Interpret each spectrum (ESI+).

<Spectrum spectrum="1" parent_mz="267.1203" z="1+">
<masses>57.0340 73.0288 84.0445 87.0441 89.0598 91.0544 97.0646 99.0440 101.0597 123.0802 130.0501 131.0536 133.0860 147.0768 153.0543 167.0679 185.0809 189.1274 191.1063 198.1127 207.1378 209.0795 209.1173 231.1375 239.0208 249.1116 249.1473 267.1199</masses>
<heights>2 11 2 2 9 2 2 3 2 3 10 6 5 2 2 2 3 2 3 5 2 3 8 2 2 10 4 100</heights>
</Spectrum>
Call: Ion C12H20NaO5+, likely [M+Na]+ of C12H20O5; structure open. A better scan would help confirm this. RT = 98 s

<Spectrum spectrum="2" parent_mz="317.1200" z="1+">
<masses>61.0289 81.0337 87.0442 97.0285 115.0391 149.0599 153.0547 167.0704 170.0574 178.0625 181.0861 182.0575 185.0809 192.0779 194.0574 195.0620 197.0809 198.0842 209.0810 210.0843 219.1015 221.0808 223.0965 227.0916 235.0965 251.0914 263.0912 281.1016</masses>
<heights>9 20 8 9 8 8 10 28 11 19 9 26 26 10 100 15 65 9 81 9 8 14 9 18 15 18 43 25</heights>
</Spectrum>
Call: By mass alone: 115.0391 C5H7O3+, 87.0442 C4H7O2+, 81.0337 C5H5O+, 61.0289 C2H5O2+. Ranked ion formulas (unconfirmed): C12H22NaO8+ (77% of fragment height). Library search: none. RT = 103 s

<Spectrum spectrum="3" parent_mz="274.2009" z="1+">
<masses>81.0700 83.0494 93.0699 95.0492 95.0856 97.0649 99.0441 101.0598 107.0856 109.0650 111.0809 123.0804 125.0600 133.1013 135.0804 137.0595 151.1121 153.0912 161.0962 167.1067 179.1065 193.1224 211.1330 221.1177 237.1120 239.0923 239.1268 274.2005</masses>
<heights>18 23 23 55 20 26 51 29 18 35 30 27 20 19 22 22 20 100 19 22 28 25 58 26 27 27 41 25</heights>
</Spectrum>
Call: Composition C14H28NO4+; not identified further. A better scan would help confirm this. RT = 101 s

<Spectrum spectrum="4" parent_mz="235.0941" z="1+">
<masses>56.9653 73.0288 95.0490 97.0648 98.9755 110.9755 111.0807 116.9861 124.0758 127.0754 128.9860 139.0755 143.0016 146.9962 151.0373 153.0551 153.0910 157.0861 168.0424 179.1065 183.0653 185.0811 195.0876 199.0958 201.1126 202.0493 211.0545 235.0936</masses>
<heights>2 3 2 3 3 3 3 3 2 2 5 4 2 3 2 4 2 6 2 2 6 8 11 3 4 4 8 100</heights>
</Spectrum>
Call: Peaks explained: 185.0811 C9H13O4+, 183.0653 C9H11O4+, 157.0861 C8H13O3+. Tentative composition C11H16NaO4+. RT = 98 s

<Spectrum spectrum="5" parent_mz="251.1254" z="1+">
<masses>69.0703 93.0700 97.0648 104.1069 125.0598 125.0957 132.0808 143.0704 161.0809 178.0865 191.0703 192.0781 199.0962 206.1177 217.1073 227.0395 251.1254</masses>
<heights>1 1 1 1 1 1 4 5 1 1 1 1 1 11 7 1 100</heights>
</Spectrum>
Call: Tentative composition C12H20NaO4+. RT = 101 s

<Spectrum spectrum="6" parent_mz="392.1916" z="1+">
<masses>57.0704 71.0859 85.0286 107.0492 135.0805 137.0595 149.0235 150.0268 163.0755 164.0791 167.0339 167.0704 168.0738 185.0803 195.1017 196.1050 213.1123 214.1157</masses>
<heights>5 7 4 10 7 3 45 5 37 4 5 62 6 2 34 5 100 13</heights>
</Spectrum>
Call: Fragments: 213.1123 C11H17O4+, 167.0704 C9H11O3+, 149.0235 C8H5O3+. [M+NH4]+ of C17H26O9; a weak lead is Dihydrosyringin, COc1cc(CCCO)cc(OC)c1OC1OC(CO)C(O)C(O)C1O or something close to it. RT = 101 s.
Ranked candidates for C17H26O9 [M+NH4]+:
Dihydrosyringin, COc1cc(CCCO)cc(OC)c1OC1OC(CO)C(O)C(O)C1O (62%)
other (38%)

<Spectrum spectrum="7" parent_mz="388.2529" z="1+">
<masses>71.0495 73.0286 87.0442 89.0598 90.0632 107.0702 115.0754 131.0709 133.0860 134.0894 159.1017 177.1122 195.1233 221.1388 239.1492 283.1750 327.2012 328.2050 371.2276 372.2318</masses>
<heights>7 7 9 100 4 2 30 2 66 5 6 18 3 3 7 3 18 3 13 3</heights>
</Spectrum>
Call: Mass differences fit NH3 to 371.2276. Likely Octaethylene glycol, OCCOCCOCCOCCOCCOCCOCCOCCO (C16H34O9, [M+NH4]+). RT = 105 s.
Ranked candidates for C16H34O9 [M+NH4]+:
Octaethylene glycol, OCCOCCOCCOCCOCCOCCOCCOCCO (86%)
other (14%)

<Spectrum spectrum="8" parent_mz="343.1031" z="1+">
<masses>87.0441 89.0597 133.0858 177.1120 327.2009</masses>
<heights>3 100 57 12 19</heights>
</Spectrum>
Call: Ion C15H19O9+, likely [M+H-H2O]+ of C15H20O10; structure open. A better scan would help confirm this. RT = 101 s.
Ranked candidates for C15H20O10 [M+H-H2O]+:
COc1cc(C(=O)OCC2OC(O)C(O)C(O)C2O)cc(OC)c1O (30%)
Benzoic acid + 1O, 2MeO, O-Hex, COc1cc(C(=O)OC2OC(CO)C(O)C(O)C2O)cc(OC)c1O (8%)
other (62%)

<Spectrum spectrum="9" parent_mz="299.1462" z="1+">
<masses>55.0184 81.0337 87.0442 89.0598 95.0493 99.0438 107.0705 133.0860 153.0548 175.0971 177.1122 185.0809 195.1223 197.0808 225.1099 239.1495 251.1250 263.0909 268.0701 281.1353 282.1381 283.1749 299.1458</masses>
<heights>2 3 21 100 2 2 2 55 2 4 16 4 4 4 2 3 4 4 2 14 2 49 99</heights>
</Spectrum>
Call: Mass differences fit H2O to 281.1353. Ion C13H24NaO6+, likely [M+Na]+ of C13H24O6; structure open. A better scan would help confirm this. RT = 99 s

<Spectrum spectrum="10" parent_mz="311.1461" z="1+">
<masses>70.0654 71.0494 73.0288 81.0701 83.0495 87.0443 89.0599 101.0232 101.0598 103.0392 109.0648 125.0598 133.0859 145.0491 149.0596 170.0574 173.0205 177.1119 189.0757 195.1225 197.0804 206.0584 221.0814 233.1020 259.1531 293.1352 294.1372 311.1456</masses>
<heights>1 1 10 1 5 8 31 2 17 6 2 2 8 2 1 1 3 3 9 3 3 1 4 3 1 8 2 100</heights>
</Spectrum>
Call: Mass differences fit H2O to 293.1352. Tentative composition C14H24NaO6+. A better scan would help confirm this. RT = 97 s

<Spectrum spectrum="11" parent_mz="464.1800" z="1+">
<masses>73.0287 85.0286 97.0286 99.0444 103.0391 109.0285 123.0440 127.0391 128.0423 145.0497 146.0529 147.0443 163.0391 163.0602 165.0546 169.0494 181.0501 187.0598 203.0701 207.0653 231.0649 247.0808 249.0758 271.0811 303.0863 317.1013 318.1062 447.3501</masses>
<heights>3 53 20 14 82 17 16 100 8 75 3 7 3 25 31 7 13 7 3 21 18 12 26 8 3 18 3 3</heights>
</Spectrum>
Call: Fragments: 249.0758 C13H13O5+, 165.0546 C9H9O3+, 145.0497 C6H9O4+, 127.0391 C6H7O3+, 103.0391 C4H7O3+, 85.0286 C4H5O2+. [M+NH4]+ of C19H26O12; a weak lead is COc1cc(OC2OC(COC(=O)CC(C)(O)CC(=O)O)C(O)C(O)C2O)ccc1O or something close to it. RT = 101 s.
Ranked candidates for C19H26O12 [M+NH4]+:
COc1cc(OC2OC(COC(=O)CC(C)(O)CC(=O)O)C(O)C(O)C2O)ccc1O (28%)
other (72%)

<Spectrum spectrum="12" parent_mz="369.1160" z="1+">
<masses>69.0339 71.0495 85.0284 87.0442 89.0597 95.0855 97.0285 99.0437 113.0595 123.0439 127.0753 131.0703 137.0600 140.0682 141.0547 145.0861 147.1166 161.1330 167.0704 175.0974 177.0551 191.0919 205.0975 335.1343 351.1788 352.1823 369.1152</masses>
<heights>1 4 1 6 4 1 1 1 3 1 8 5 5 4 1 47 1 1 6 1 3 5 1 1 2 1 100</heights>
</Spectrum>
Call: Ion C15H22NaO9+, likely [M+Na]+ of C15H22O9; structure open. A better scan would help confirm this. RT = 100 s

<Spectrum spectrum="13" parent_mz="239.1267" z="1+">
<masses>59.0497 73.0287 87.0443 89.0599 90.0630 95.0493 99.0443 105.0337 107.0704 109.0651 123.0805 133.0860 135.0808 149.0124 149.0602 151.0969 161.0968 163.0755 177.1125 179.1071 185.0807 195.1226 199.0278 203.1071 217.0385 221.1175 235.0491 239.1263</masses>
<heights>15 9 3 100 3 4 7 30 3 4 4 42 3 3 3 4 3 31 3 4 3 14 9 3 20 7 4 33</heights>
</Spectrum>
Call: Ion C13H19O4+, likely [M+H]+ of C13H18O4; structure open. A better scan would help confirm this. RT = 97 s

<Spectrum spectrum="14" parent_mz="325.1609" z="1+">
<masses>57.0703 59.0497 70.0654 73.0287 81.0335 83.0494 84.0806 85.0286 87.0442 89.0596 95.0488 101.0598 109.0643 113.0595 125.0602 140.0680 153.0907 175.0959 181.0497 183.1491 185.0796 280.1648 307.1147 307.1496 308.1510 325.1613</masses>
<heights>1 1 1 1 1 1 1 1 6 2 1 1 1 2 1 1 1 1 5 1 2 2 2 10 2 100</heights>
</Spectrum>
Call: Mass differences fit H2O to 307.1496. Tentative composition C15H26NaO6+. A better scan would help confirm this. RT = 99 s

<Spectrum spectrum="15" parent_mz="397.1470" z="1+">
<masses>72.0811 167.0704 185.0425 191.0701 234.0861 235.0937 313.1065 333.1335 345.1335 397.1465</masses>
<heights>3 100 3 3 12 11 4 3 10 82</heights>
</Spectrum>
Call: Mass differences fit C6H10O5 to 235.0937. [M+Na]+ of C17H26O9; a weak lead is Dihydrosyringin, COc1cc(CCCO)cc(OC)c1OC1OC(CO)C(O)C(O)C1O or something close to it. RT = 102 s.
Ranked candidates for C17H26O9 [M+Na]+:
Dihydrosyringin, COc1cc(CCCO)cc(OC)c1OC1OC(CO)C(O)C(O)C1O (41%)
other (59%)

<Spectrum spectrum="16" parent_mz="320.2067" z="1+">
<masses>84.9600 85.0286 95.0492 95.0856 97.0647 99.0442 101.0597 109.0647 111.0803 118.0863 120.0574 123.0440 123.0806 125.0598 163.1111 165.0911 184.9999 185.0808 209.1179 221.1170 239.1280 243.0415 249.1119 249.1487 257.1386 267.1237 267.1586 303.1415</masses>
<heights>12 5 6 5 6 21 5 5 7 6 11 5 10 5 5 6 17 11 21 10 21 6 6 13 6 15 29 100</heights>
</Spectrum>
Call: Peaks explained: 267.1586 C15H23O4+, 239.1280 C13H19O4+, 209.1179 C12H17O3+, 99.0442 C5H7O2+. Ion C15H30NO6+, likely [M+NH4]+ of C15H26O6; structure open. RT = 98 s

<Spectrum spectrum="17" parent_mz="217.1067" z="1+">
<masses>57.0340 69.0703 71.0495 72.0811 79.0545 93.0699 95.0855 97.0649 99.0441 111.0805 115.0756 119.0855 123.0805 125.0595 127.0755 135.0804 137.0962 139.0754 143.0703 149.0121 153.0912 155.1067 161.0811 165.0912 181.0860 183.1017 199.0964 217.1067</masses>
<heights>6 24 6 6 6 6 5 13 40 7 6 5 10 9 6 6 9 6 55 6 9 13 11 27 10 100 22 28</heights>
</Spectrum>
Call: Mass differences fit H2O to 199.0964. Assigned ions: 199.0964 C10H15O4+, 143.0703 C7H11O3+, 99.0441 C5H7O2+, 69.0703 C5H9+. Ion C10H17O5+, likely [M+H]+ of C10H16O5; structure open. RT = 102 s

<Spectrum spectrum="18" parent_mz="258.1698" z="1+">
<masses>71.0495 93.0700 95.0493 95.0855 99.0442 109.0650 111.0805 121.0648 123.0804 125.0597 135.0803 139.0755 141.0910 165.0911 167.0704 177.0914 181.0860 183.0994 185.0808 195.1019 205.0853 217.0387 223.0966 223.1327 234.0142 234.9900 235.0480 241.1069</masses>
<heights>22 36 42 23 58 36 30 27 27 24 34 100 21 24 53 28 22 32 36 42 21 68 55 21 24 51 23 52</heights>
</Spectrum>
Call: Mass differences fit H2O + NH3 to 223.1327. Assigned ions: 139.0755 C8H11O2+, 99.0442 C5H7O2+. Ion C13H24NO4+, likely [M+NH4]+ of C13H20O4; structure open. RT = 98 s

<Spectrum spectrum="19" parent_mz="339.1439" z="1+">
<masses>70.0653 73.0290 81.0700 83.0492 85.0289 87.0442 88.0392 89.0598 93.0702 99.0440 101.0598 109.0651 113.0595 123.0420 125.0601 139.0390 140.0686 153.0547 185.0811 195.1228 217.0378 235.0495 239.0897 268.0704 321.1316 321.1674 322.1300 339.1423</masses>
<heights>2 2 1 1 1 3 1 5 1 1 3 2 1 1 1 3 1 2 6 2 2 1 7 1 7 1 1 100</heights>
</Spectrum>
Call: By mass alone: 109.0651 C7H9O+, 93.0702 C7H9+, 89.0598 C4H9O2+, 88.0392 C3H6NO2+, 87.0442 C4H7O2+, 81.0700 C6H9+, 73.0290 C3H5O2+, 70.0653 C4H8N+. Often a marker: 89.0598 (polyethylene glycol unit), 70.0653 (proline immonium); isomers are possible. Formula: undetermined. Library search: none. RT = 98 s

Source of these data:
Species: Homo sapiens
MS platform: Q Exactive
Run details: time: day 4; method: C18 reverse phase, positive ESI, Q Exactive; extract: ethanol-water (9:1); material: feces
Keywords: SEED, untargeted metabolomics, fecal
MassIVE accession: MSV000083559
